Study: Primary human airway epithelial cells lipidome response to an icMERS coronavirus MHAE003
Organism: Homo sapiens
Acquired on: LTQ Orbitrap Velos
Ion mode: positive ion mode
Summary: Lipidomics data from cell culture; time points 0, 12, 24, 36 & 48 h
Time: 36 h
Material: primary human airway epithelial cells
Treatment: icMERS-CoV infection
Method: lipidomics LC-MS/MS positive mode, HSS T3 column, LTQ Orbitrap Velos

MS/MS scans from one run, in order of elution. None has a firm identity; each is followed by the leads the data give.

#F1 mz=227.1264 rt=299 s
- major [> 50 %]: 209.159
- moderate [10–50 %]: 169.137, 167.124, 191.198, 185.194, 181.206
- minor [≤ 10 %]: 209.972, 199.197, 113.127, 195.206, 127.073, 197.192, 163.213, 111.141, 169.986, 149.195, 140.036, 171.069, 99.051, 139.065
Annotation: The ion is C12H19O4+. This scan alone may not settle the call. Much of the strong signal is not assigned to this ion.

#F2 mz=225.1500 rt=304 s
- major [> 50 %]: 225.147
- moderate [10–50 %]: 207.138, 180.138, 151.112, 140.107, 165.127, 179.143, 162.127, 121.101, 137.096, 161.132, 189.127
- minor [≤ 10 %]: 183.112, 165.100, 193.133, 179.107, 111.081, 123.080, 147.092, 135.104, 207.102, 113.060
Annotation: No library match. No formula scored well. Fragments with one fitting formula: 162.127 C11H16N+, 161.132 C12H17+, 121.101 C9H13+.

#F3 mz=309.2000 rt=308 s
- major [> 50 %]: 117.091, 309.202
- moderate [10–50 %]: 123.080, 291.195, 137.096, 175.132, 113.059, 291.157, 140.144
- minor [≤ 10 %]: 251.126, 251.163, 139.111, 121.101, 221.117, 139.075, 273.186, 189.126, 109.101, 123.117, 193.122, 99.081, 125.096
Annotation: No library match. Candidate ion formulas, none certain: C13H29N2O6+ (score 0.08, explains 69%). Fragments with one fitting formula: 140.144 C9H18N+, 123.117 C9H15+, 121.101 C9H13+, 109.101 C8H13+.

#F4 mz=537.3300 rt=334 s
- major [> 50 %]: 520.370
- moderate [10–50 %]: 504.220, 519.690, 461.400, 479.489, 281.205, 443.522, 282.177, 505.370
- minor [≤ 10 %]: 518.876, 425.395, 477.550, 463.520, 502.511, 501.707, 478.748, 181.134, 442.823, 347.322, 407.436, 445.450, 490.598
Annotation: Reads as siloxane background ion. This scan alone may not settle the call.

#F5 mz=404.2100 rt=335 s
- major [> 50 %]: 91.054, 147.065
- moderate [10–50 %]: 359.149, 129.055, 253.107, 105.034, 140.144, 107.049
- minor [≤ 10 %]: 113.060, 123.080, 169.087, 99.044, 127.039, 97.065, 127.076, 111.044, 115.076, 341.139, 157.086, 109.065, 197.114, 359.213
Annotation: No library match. Candidate ion formulas, none certain: C19H34NO6S+ (score 0.18, explains 94%). Fragments with one fitting formula: 140.144 C9H18N+, 127.076 C7H11O2+, 107.049 C7H7O+, 91.054 C7H7+.

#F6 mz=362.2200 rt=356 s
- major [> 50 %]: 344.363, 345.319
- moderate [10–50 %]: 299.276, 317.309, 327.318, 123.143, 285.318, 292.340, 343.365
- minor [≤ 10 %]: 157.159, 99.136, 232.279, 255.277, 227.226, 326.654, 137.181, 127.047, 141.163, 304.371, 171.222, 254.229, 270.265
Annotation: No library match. No formula scored well. Fragments with one fitting formula: 157.159 C10H21O+, 141.163 C10H21+.

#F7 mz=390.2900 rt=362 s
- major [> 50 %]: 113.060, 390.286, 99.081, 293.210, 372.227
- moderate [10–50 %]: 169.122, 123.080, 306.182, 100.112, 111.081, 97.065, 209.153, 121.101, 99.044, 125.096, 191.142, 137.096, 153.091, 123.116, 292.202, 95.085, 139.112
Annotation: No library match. No formula scored well. Fragments with one fitting formula: 123.116 C9H15+, 121.101 C9H13+, 100.112 C6H14N+, 95.085 C7H11+.

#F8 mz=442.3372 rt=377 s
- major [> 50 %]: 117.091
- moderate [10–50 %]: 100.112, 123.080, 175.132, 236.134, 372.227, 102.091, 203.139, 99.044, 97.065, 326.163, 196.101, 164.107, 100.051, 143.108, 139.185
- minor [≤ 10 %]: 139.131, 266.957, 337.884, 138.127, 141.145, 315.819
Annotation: Best ion formula, uncertain: C21H48NO8+.
Annotated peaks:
- 97.065: C6H9O+
- 99.044: C5H7O2+
- 117.091: C6H13O2+
- 123.080: C8H11O+
- 143.108: C8H15O2+
- 164.107: C10H14NO+
- 175.132: C9H19O3+

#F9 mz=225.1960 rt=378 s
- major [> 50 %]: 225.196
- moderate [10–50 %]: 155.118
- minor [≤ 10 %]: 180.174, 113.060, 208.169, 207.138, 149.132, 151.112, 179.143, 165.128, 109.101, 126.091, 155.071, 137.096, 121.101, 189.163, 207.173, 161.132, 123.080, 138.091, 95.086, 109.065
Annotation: Ion C13H25N2O+, likely [M+H]+ of C13H24N2O; structure open.
Annotated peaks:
- 95.086: C7H11+
- 109.101: C8H13+
- 121.101: C9H13+
- 123.080: C8H11O+
- 126.091: C7H12NO+
- 137.096: C9H13O+
- 138.091: C8H12NO+
- 149.132: C11H17+
- 151.112: C10H15O+
- 155.118: C8H15N2O+
- 161.132: C12H17+
- 165.128: C11H17O+
- 179.143: C12H19O+
- 180.174: C12H22N+
- 208.169: C13H22NO+
- 225.196: C13H25N2O+ (precursor)

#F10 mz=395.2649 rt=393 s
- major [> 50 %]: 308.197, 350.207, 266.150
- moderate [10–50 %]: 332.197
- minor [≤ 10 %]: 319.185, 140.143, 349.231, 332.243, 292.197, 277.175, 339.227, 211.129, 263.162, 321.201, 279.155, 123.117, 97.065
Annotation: Best ion formula, uncertain: C20H35N4O4+.
Annotated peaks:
- 140.143: C9H18N+
- 266.150: C13H20N3O3+
- 308.197: C16H26N3O3+
- 332.197: C18H26N3O3+
- 350.207: C18H28N3O4+

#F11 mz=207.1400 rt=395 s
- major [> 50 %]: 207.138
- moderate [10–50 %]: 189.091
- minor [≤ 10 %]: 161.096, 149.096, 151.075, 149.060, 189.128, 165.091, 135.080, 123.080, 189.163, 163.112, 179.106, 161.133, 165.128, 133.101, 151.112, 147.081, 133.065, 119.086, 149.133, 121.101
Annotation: The ion is C13H19O2+.
Annotated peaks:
- 119.086: C9H11+
- 121.101: C9H13+
- 123.080: C8H11O+
- 133.065: C9H9O+
- 133.101: C10H13+
- 135.080: C9H11O+
- 147.081: C10H11O+
- 149.060: C9H9O2+
- 149.096: C10H13O+
- 149.133: C11H17+
- 151.075: C9H11O2+
- 151.112: C10H15O+
- 161.096: C11H13O+
- 161.133: C12H17+
- 163.112: C11H15O+
- 165.091: C10H13O2+
- 165.128: C11H17O+
- 179.106: C11H15O2+
- 189.128: C13H17O+
- 207.138: C13H19O2+ (precursor)

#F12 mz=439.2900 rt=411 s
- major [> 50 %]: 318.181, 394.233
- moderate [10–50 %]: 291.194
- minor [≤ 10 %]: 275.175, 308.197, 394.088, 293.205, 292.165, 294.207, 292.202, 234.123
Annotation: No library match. Candidate ion formulas, none certain: C22H39N4O5+ (score 0.17, explains 93%). Losses from the precursor: C2H7N to 394.233.

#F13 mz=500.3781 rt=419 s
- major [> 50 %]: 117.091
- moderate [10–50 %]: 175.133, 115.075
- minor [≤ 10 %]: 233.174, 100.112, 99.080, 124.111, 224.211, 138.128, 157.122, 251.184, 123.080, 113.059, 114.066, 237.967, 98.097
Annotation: Likely PPG (8), CC(O)COC(C)COC(C)COC(C)COC(C)COC(C)COC(C)COC(C)CO (C24H50O9, [M+NH4]+).
Candidates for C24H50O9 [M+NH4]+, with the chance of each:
- 75% PPG (8), CC(O)COC(C)COC(C)COC(C)COC(C)COC(C)COC(C)COC(C)CO
- 5% OCCCOCCCOCCCOCCCOCCCOCCCOCCCOCCCO
- 4% CC(O)COC(C)COC(C)COC(C)COCC(C)OCC(C)OCC(C)OCC(C)O
- 16% other
Annotated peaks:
- 99.080: C6H11O+
- 115.075: C6H11O2+
- 117.091: C6H13O2+
- 175.133: C9H19O3+
- 233.174: C12H25O4+

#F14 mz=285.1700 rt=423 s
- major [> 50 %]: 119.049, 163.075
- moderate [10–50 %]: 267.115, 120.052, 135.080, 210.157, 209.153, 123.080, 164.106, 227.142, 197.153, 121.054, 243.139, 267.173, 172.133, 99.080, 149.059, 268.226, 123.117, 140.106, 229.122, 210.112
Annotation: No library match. No formula scored well. Losses from the precursor: C6H10O5 to 123.117. Fragments with one fitting formula: 123.117 C9H15+.

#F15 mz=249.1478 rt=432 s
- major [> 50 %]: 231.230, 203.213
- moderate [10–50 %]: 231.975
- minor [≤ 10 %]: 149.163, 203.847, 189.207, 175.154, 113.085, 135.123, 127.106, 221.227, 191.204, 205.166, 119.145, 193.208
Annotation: The ion is C15H21O3+. This scan alone may not settle the call. Much of the strong signal is not assigned to this ion.

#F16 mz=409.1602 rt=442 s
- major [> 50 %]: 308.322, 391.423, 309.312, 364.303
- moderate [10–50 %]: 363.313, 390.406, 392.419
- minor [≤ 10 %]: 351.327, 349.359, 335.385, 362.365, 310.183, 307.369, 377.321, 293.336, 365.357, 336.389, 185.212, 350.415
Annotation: Best ion formula, uncertain: C22H26NaO6+. Another ion of the same compound would help confirm this. Much of the strong signal is not assigned to this ion.

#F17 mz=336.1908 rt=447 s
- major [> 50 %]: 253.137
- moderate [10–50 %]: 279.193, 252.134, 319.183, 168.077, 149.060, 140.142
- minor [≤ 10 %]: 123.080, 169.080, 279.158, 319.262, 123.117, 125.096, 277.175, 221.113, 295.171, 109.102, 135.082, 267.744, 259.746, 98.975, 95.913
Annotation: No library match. No formula scored well. Fragments with one fitting formula: 140.142 C9H18N+, 123.117 C9H15+.

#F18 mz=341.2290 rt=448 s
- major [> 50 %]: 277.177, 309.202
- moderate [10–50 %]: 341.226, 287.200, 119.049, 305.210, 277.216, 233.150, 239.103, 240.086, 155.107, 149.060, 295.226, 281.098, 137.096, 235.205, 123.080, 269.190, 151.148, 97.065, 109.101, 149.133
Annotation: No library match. No formula scored well. Losses from the precursor: CH4O to 309.202, 2 H2O to 305.210. Fragments with one fitting formula: 151.148 C11H19+, 149.133 C11H17+, 109.101 C8H13+.

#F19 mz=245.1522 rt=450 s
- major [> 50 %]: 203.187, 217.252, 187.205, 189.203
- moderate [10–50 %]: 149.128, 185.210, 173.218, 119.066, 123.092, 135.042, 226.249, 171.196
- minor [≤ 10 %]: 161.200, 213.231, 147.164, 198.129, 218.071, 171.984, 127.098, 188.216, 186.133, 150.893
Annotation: Best ion formula, uncertain: C16H21O2+. This scan alone may not settle the call. Much of the strong signal is not assigned to this ion.

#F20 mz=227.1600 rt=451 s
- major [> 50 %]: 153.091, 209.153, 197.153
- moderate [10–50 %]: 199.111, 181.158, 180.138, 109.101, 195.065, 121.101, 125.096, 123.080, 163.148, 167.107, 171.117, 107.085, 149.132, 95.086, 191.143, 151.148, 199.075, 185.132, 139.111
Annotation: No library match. No formula scored well.

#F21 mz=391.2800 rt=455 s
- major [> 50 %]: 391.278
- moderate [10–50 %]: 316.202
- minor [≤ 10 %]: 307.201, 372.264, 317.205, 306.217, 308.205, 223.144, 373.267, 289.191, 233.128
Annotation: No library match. No formula scored well.

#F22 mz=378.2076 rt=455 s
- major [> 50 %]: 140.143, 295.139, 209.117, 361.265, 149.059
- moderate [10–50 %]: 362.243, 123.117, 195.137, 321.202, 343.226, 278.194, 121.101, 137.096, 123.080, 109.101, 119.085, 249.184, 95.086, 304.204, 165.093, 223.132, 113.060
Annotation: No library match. Candidate ion formulas, none certain: C21H32NO3S+ (score 0.13, explains 75%). Fragments with one fitting formula: 140.143 C9H18N+, 123.117 C9H15+, 121.101 C9H13+, 119.085 C9H11+, 113.060 C6H9O2+, 109.101 C8H13+, 95.086 C7H11+.
